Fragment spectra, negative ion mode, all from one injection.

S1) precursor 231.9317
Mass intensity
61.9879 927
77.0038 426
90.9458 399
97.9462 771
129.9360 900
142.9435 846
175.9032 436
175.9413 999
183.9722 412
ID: Likely inorganic or metal-containing ion. Estimated probability 0.80. tR 1.7 min. Collision energy 35.

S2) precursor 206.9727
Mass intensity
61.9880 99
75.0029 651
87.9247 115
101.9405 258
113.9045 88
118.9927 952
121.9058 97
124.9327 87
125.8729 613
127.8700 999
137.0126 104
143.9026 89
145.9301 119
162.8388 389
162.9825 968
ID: Likely inorganic or metal-containing ion. Estimated probability 0.80. tR 1.7 min. Collision energy 35.

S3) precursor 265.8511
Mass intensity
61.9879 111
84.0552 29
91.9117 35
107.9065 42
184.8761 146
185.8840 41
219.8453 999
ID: Likely inorganic or metal-containing ion. Estimated probability 0.80. tR 1.7 min. Collision energy 35.

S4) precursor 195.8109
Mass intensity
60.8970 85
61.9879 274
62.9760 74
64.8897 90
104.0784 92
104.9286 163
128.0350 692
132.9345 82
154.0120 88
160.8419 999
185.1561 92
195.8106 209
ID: Likely inorganic or metal-containing ion. A better scan would help confirm this. Estimated probability 0.74. tR 1.7 min. Collision energy 35.

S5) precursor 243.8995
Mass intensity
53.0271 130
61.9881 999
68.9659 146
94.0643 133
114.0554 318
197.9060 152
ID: Likely inorganic or metal-containing ion. A better scan would help confirm this. Estimated probability 0.78. tR 1.7 min. Collision energy 35.

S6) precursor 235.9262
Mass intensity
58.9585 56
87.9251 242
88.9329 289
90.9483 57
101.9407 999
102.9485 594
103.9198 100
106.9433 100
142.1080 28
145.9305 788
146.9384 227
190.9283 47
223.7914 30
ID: Likely inorganic or metal-containing ion. Estimated probability 0.80. tR 1.7 min. Collision energy 35.

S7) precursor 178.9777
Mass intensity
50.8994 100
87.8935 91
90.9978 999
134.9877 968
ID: Likely inorganic or metal-containing ion. Estimated probability 0.65. tR 1.7 min. Collision energy 35.

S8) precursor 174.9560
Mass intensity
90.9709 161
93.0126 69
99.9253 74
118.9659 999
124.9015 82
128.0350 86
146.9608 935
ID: Reads as calcium adduct ion (CaC3H3O6-). Estimated probability 0.89. tR 1.7 min. Collision energy 35.

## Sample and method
Sample origin: Vibrio cholerae
Acquired on: Thermo Fusion Orbitrap
Material: bacterial cells
Method: rp neg
Strain: N16961 background
Run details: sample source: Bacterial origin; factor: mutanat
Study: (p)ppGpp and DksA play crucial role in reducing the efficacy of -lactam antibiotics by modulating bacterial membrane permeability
